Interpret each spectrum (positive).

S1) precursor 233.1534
69.0337  62 [C4H5O+]
91.0629  279
91.0689  117
93.0700  108 [C7H9+]
95.0854  61 [C7H11+]
107.0859  107 [C8H11+]
121.1019  84 [C9H13+]
135.1167  95 [C10H15+]
145.1010  102 [C11H13+]
163.1116  198 [C11H15O+]
191.1067  84 [C12H15O2+]
233.1532  1000 [precursor]
ID: Best ion formula, uncertain: C15H21O2+. (p = 0.68). Observed at 365 s.

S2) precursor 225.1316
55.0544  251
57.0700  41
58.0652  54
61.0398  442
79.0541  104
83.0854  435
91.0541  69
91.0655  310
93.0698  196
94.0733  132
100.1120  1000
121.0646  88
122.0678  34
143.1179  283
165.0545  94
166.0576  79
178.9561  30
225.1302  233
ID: Low-mass fragments fit 143.1179 C7H15N2O+, 121.0646 C8H9O+, 100.1120 C6H14N+, 93.0698 C7H9+, 91.0541 C7H7+, 83.0854 C6H11+, 79.0541 C6H7+, 58.0652 C3H8N+, 55.0544 C4H7+. Observed at 365 s.

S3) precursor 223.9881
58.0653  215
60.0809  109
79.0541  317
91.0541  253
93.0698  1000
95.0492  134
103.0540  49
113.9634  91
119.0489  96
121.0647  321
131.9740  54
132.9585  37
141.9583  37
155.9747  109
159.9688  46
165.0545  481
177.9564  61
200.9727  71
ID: Likely inorganic or metal-containing ion. A better scan would help confirm this. (p = 0.78). Observed at 367 s.

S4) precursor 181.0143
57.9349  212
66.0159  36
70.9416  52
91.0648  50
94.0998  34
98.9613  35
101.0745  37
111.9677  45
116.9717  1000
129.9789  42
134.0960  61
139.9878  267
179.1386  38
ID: Likely inorganic or metal-containing ion. (p = 0.80). Observed at 367 s.

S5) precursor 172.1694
57.0701  94 [C4H9+]
58.0653  356 [C3H8N+]
60.0446  228 [C2H6NO+]
72.0444  70 [C3H6NO+]
73.0479  56
74.0964  49 [C4H12N+]
89.0710  79
91.0662  135
101.1073  103
107.9507  63
112.8661  35
116.1069  229 [C6H14NO+]
125.9608  48
130.1590  178 [C8H20N+]
148.9772  100
172.1693  1000 [precursor]
ID: Tentatively N,N-Dibutylacetamide, CCCCN(CCCC)C(C)=O (C10H21NO, [M+H]+). (p = 0.60). Observed at 369 s.
Chance of each structure for C10H21NO [M+H]+: N,N-Dibutylacetamide, CCCCN(CCCC)C(C)=O, p=0.60; not listed, p=0.40

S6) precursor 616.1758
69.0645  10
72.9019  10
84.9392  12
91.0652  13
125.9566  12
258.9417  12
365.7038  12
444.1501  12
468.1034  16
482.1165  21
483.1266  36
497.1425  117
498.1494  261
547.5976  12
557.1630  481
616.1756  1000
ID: Tentative formulas, best first: C24H36NNaO14P+ (score 0.38, explains 75%). Observed at 371 s.

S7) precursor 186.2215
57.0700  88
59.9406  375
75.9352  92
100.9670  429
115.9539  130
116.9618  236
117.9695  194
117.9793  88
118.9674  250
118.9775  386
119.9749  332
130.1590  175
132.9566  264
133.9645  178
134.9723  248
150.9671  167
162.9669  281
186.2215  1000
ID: Ion formula C12H28N+; adduct and structure open. Some main peaks are unassigned, so the spectrum may be mixed. Observed at 372 s.

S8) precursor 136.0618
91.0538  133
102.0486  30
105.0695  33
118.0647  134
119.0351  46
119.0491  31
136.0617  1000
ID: Ion formula C5H6N5+; adduct and structure open. Observed at 374 s.

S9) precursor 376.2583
57.0701  400 [C4H9+ from *C(C)(C)C]
61.9677  12
72.0242  11
125.0709  36 [C6H9N2O+]
126.0549  45 [C6H8NO2+]
191.1189  15
208.1447  22 [C11H18N3O+]
209.1281  120 [C11H17N2O2+]
210.1140  15
218.1285  38 [C12H16N3O+]
273.8332  13
275.1490  13
275.1737  71
292.2008  80 [C16H26N3O2+ from *Nc1cc(NC(=O)C(C)(C)C)cc(NC(=O)C(C)(C)C)c1]
293.1853  101 [C16H25N2O3+]
302.1856  187 [C17H24N3O2+]
358.2523  12
376.2587  1000 [precursor]
ID: [M+H]+ of C21H33N3O3, probably CC(C)(C)C(=O)Nc1cc(NC(=O)C(C)(C)C)cc(NC(=O)C(C)(C)C)c1. (p = 0.75). Observed at 387 s.
Chance of each structure for C21H33N3O3 [M+H]+: CC(C)(C)C(=O)Nc1cc(NC(=O)C(C)(C)C)cc(NC(=O)C(C)(C)C)c1, p=0.75; not listed, p=0.25

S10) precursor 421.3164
57.0701  286 [C4H9+]
91.0662  32
209.1283  102 [C11H17N2O2+]
218.1290  39
275.1753  50 [C16H23N2O2+]
292.2019  63 [C16H26N3O2+]
293.1856  65 [C16H25N2O3+]
302.1872  88
376.2585  1000 [C21H34N3O3+]
394.2688  34
421.3157  76 [precursor]
ID: Best ion formula, uncertain: C23H41N4O3+. (p = 0.67). Observed at 387 s.

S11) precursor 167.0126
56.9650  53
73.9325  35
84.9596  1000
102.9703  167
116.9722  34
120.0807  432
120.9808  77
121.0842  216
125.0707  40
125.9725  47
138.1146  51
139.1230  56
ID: Probably not a sample metabolite as such: calcium adduct ion, CaC5H7N2O2+. (p = 0.86). Observed at 389 s.

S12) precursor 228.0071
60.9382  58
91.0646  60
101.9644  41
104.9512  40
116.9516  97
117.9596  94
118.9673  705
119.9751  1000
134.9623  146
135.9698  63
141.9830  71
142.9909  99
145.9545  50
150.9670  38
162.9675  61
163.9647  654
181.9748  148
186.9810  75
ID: Likely inorganic or metal-containing ion. (p = 0.80). Observed at 390 s.

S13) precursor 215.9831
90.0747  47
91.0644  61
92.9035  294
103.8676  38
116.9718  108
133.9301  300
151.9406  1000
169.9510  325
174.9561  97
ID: Likely inorganic or metal-containing ion. (p = 0.80). Observed at 390 s.

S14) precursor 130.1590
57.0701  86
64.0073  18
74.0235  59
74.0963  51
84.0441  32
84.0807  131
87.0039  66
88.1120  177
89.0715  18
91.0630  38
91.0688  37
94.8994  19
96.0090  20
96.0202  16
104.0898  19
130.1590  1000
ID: Ion formula C8H20N+; adduct and structure open. May be an in-source fragment. Observed at 397 s.

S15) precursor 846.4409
69.0335  76 [C4H5O+]
83.0489  29
85.0283  25
91.0541  49 [C7H7+]
107.0854  199 [C8H11+]
119.0854  1000 [C9H11+]
129.0545  21
133.0647  21
135.0803  250 [C9H11O+]
281.1377  39
415.2108  173 [C24H31O6+]
ID: Tentatively Eplerenone, COC(=O)C1CC2=CC(=O)CCC2(C)C23OC2CC2(C)C(CCC24CCC(=O)O4)C13 or a related isomer (C24H30O6, [2M+NH4]+). Another ion of the same compound would help confirm this. (p = 0.52). Observed at 400 s.

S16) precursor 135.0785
79.0541  45 [C6H7+]
91.0542  215 [C7H7+]
91.0645  77
105.0699  184 [C8H9+]
107.0488  35
107.0855  1000 [C8H11+]
109.0648  160 [C7H9O+]
119.0604  59
135.0806  153 [precursor]
ID: Ion C9H11O+, likely [M+H]+ of C9H10O; structure open. (p = 0.86). Observed at 400 s.
Chance of each structure for C9H10O [M+H]+: Cinnamic alcohol, OCC=Cc1ccccc1, p=0.27; 2,4-Dimethylbenzaldehyde, Cc1ccc(C=O)c(C)c1, p=0.11; 2-but-1-en-3-yn-2-ylpent-2-enal, C#CC(=C)C(C=O)=CCC, p=0.03; not listed, p=0.59

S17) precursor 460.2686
69.0334  46 [C4H5O+]
91.0542  39
107.0854  135 [C8H11+]
119.0854  1000 [C9H11+]
129.0545  21
135.0803  187 [C9H11O+]
281.1378  44 [C15H21O5+]
415.2104  81 [C24H31O6+]
ID: Best ion formula, uncertain: C26H38NO6+. A better scan would help confirm this. (p = 0.69). Observed at 401 s.

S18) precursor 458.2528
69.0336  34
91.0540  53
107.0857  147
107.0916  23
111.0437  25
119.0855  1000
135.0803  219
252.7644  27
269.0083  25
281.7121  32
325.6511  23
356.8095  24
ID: Tentative formulas, best first: C26H36NO6+ (score 0.81, explains 72%). Assuming C26H36NO6+: assigned ions: 135.0803 C9H11O+, 119.0855 C9H11+, 107.0857 C8H11+, 91.0540 C7H7+. Observed at 401 s.

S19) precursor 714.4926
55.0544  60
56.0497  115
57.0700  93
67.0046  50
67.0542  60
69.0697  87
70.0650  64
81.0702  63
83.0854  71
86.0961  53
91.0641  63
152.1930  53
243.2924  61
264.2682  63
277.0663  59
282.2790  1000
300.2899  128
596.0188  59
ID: Tentative formulas, best first: C42H68NO8+ (score 0.60, explains 68%). The first would be C42H67NO8 as [M+H]+. Assuming C42H68NO8+: fragments: 300.2899 C18H38NO2+, 282.2790 C18H36NO+, 264.2682 C18H34N+, 86.0961 C5H12N+, 83.0854 C6H11+, 81.0702 C6H9+, 70.0650 C4H8N+, 69.0697 C5H9+, 67.0542 C5H7+, 57.0700 C4H9+, 56.0497 C3H6N+, 55.0544 C4H7+. Observed at 403 s.

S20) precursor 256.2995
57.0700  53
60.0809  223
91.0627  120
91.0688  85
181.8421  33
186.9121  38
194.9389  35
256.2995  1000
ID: Ion formula C17H38N+; adduct and structure open. Observed at 406 s.

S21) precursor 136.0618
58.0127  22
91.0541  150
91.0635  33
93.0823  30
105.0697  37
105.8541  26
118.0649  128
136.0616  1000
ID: Best ion formula, uncertain: C5H6N5+. Observed at 409 s.

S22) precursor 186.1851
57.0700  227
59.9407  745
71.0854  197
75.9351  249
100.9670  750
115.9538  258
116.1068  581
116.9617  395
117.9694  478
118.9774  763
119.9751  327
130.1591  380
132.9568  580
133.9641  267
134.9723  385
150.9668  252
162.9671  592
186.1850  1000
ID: Ion C11H24NO+, likely [M+H]+ of C11H23NO; structure open. Some main peaks are unassigned, so the spectrum may be mixed. Observed at 410 s.

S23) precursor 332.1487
55.0544  30
69.0698  68 [C5H9+]
75.0871  23
78.8794  25
81.0699  49 [C6H9+]
91.0666  28
95.0855  53 [C7H11+]
97.1013  43 [C7H13+]
99.0316  26
105.0333  295 [C7H5O+ benzoyl]
121.1011  107 [C9H13+]
139.1116  139 [C9H15O+]
149.0596  1000 [C9H9O2+ from *CCOC(=O)c1ccccc1]
149.0961  28
203.1271  155
224.8418  27
259.1898  183
ID: [M+NH4]+ of C18H18O5, probably Diethylene glycol dibenzoate, O=C(OCCOCCOC(=O)c1ccccc1)c1ccccc1. (p = 0.86). Observed at 411 s.
Chance of each structure for C18H18O5 [M+NH4]+: Diethylene glycol dibenzoate, O=C(OCCOCCOC(=O)c1ccccc1)c1ccccc1, p=0.86; 1-(1-benzoyloxyethoxy)ethyl benzoate, CC(OC(=O)c1ccccc1)OC(C)OC(=O)c1ccccc1, p=0.04; not listed, p=0.10

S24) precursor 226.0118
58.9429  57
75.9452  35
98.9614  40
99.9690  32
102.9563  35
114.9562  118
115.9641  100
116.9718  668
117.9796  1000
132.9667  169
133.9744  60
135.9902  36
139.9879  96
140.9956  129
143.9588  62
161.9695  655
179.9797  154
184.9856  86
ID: Likely inorganic or metal-containing ion. (p = 0.80). Observed at 411 s.

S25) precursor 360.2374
69.0699  543 [C5H9+]
73.0647  87 [C4H9O+]
91.0659  46
92.8655  35
97.0648  167 [C6H9O+]
115.0753  1000 [C6H11O2+]
159.0494  39
229.1433  192 [C12H21O4+]
254.2800  41
319.1209  51
ID: Best ion formula, uncertain: C18H34NO6+. (p = 0.67). Observed at 411 s.
Chance of each structure for C18H30O6 [M+NH4]+: 1,8,15-trioxacyclohenicosane-2,9,16-trione, O=C1CCCCCOC(=O)CCCCCOC(=O)CCCCCO1, p=0.19; CC1CCCC(=O)OC(C)CCCC(=O)OC(C)CCCC(=O)O1, p=0.12; not listed, p=0.69

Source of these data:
Source: Mus musculus
Mass spectrometer: Q Exactive
Extract: 70% methanol
Material: feces
Genotype: Baat knockout
Dataset: BAAT knockout mouse metabolome
Tags: Mouse, bile acid, BAAT
